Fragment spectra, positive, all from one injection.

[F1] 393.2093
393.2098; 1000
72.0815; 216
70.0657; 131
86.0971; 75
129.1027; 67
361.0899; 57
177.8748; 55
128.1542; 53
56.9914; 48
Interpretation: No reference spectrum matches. Formula: undetermined. By mass alone: 129.1027 C6H13N2O+, 86.0971 C5H12N+, 70.0657 C4H8N+. Commonly read as 86.0971 (leucine or isoleucine immonium), 70.0657 (proline immonium), though other structures fit. Retention 2.5 min.

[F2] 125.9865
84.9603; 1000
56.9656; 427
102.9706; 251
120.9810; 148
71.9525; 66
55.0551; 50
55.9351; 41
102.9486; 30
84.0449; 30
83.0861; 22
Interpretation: Probably not a sample metabolite as such: calcium adduct ion, CaC3H4NO2+. Retention 2.7 min.

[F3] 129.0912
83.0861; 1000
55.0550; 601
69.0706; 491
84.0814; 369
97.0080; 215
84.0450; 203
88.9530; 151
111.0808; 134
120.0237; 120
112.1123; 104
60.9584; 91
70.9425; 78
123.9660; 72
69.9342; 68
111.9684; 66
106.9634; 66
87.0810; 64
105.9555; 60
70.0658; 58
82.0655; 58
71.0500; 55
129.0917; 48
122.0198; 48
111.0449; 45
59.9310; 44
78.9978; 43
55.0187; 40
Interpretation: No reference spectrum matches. Formula: undetermined. Mass differences fit H2O to 111.0808, CH2O2 to 83.0861, C2H4O2 to 69.0706. By mass alone: 111.0808 C7H11O+, 87.0810 C5H11O+, 84.0814 C5H10N+, 84.0450 C4H6NO+, 83.0861 C6H11+, 82.0655 C5H8N+. Commonly read as 84.0814 (lysine or pipecolate immonium), 84.0450 (glutamate or glutamine fragment), though other structures fit. Retention 2.7 min.

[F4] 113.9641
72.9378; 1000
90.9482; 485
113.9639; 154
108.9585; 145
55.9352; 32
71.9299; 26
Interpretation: Probably not a sample metabolite as such: iron adduct ion, FeC2H4NO+. Retention 2.6 min.

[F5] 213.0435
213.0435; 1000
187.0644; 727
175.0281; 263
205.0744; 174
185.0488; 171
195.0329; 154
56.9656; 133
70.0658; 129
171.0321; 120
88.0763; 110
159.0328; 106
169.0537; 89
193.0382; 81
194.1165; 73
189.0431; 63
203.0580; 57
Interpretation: Probably not a sample metabolite as such: calcium adduct ion, CaC8H13O4+. A better scan would help confirm this. Retention 2.7 min.

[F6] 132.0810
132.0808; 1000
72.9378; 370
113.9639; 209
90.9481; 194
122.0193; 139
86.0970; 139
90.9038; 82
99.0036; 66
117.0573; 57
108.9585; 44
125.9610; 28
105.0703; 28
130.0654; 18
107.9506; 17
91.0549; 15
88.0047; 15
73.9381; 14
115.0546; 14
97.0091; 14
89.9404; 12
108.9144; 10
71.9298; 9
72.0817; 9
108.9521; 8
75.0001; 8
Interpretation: Tentative composition C9H10N+. Retention 2.6 min.

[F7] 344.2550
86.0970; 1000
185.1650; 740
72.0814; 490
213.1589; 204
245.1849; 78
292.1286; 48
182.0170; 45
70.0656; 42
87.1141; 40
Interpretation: [M+H]+ of C17H33N3O4; a weak lead is Val-Leu-Ile, CCC(C)C(NC(=O)C(CC(C)C)NC(=O)C(N)C(C)C)C(=O)O or something close to it. Class: Polypeptides. Retention 2.8 min.
Assigned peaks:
  185.1650 = C10H21N2O+
  86.0970 = C5H12N+
  72.0814 = C4H10N+
  70.0656 = C4H8N+
Candidates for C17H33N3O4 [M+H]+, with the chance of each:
  Val-Ile-Ile, CCC(C)C(NC(=O)C(NC(=O)C(N)C(C)C)C(C)CC)C(=O)O: 0.06
  Val-Ile-Leu, CCC(C)C(NC(=O)C(N)C(C)C)C(=O)NC(CC(C)C)C(=O)O: 0.04
  Val-Leu-Ile, CCC(C)C(NC(=O)C(CC(C)C)NC(=O)C(N)C(C)C)C(=O)O: 0.03
  something else: 0.87

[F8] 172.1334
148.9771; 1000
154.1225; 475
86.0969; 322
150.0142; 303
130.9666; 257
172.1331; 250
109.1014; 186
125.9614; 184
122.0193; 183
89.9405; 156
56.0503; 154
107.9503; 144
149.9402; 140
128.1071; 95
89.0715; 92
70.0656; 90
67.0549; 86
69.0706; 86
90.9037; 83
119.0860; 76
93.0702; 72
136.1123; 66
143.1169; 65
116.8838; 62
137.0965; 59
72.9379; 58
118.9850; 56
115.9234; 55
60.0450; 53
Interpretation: Ion formula C9H18NO2+; adduct and structure open. Much of the strong signal is not assigned to this ion. Retention 2.6 min.

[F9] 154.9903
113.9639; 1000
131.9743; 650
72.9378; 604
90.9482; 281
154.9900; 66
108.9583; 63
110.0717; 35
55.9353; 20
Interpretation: Likely inorganic or metal-containing ion. Retention 2.4 min.

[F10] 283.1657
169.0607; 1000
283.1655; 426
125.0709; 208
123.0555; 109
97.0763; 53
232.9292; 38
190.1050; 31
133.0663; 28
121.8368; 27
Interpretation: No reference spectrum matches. Candidate ion formulas, none certain: C14H23N2O4+ 0.43. By mass alone: 169.0607 C7H9N2O3+, 125.0709 C6H9N2O+, 123.0555 C6H7N2O+, 97.0763 C5H9N2+. Retention 2.8 min.

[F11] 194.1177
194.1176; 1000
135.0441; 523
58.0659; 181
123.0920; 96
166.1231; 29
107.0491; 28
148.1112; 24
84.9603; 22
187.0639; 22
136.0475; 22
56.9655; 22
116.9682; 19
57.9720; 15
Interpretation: Tentatively (4-carboxyphenyl)methyl-trimethylazanium, C[N+](C)(C)Cc1ccc(C(=O)O)cc1 (C11H16NO2, [M]+). Retention 2.7 min.
Assigned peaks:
  194.1176 = C11H16NO2+ precursor
  166.1231 = C10H16NO+ (loss of CO)
  135.0441 = C8H7O2+ (loss of C3H9N)
  107.0491 = C7H7O+ (loss of C4H9NO)
  58.0659 = C3H8N+
Candidates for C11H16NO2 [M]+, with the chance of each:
  (4-carboxyphenyl)methyl-trimethylazanium, C[N+](C)(C)Cc1ccc(C(=O)O)cc1: 0.55
  (3-carboxyphenyl)methyl-trimethylazanium, C[N+](C)(C)Cc1cccc(C(=O)O)c1: 0.06
  something else: 0.39

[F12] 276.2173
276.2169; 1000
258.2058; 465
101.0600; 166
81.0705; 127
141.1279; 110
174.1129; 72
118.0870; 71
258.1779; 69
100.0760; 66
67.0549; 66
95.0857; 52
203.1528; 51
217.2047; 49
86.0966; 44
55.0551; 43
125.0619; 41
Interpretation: Likely formula C14H29NO4 ([M+H]+, ion C14H30NO4+). Retention 2.7 min.
Assigned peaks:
  276.2169 = C14H30NO4+ precursor
  174.1129 = C8H16NO3+
  141.1279 = C9H17O+
  118.0870 = C5H12NO2+
  101.0600 = C5H9O2+
  100.0760 = C5H10NO+
  95.0857 = C7H11+
  86.0966 = C5H12N+
  81.0705 = C6H9+
  67.0549 = C5H7+
  55.0551 = C4H7+

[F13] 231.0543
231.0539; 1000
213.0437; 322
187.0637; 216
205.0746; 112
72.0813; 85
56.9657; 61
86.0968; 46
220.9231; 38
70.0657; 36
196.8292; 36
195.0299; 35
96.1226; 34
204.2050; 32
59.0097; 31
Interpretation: Likely metal adduct ion. A better scan would help confirm this. Retention 2.7 min.

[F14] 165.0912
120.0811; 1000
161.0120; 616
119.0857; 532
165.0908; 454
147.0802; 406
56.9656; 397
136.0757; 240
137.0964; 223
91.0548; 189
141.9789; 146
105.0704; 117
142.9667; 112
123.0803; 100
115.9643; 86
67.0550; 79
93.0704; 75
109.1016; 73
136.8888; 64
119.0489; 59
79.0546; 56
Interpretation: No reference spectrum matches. Formula: undetermined. Mass differences fit H2O to 147.0802, CO to 137.0964, CH2O2 to 119.0857, C2H4O2 to 105.0704. By mass alone: 147.0802 C10H11O+, 137.0964 C9H13O+, 136.0757 C8H10NO+, 123.0803 C8H11O+, 120.0811 C8H10N+, 119.0857 C9H11+, 119.0489 C8H7O+, 109.1016 C8H13+, 105.0704 C8H9+, 93.0704 C7H9+, 91.0548 C7H7+, 79.0546 C6H7+. Commonly read as 136.0757 (tyrosine immonium), 120.0811 (phenylalanine immonium), 91.0548 (benzyl or tropylium), though other structures fit. Retention 2.7 min.

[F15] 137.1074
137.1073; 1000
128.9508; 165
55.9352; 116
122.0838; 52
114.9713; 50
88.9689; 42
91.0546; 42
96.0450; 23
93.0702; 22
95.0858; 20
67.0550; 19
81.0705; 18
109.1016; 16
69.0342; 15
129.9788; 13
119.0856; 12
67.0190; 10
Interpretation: Tentative composition C8H13N2+. A better scan would help confirm this. Retention 2.7 min.

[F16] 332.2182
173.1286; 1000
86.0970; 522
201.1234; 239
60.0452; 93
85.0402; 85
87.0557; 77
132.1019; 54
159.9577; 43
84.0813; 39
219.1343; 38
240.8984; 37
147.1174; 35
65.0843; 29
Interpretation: [M+H]+ of C15H29N3O5; a weak lead is Ser-Ile-Leu, CCC(C)C(NC(=O)C(N)CO)C(=O)NC(CC(C)C)C(=O)O or something close to it. Class: Carboxylic acids and derivatives. Retention 2.7 min.
Assigned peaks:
  201.1234 = C9H17N2O3+
  173.1286 = C8H17N2O2+
  132.1019 = C6H14NO2+
  87.0557 = C3H7N2O+
  86.0970 = C5H12N+
  85.0402 = C3H5N2O+
  60.0452 = C2H6NO+
Candidates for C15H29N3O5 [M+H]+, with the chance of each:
  Ser-Ile-Ile, CCC(C)C(NC(=O)C(NC(=O)C(N)CO)C(C)CC)C(=O)O: 0.16
  Ser-Ile-Leu, CCC(C)C(NC(=O)C(N)CO)C(=O)NC(CC(C)C)C(=O)O: 0.10
  Ser-Leu-Leu, CC(C)CC(NC(=O)C(CC(C)C)NC(=O)C(N)CO)C(=O)O: 0.04
  Ser-Leu-Ile, CCC(C)C(NC(=O)C(CC(C)C)NC(=O)C(N)CO)C(=O)O: 0.04
  something else: 0.66

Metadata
Source: Rattus norvegicus
Mass spectrometer: Q Exactive
Study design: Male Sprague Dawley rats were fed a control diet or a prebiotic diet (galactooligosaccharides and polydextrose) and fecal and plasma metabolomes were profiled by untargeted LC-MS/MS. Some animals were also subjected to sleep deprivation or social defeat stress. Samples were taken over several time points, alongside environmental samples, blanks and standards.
Sample metadata: material: feces; sleep: ad libitum; method: C18 reverse phase, positive mode, Q Exactive; treatment: prebiotic diet (GOS and polydextrose); strain: Sprague Dawley; extract: methanol-water methanol-water (1:1); latitude and longitude as deposited: 42.06 N, 87.67 W; time: time point 4
Study: ONR Primary - Stool and Plasma
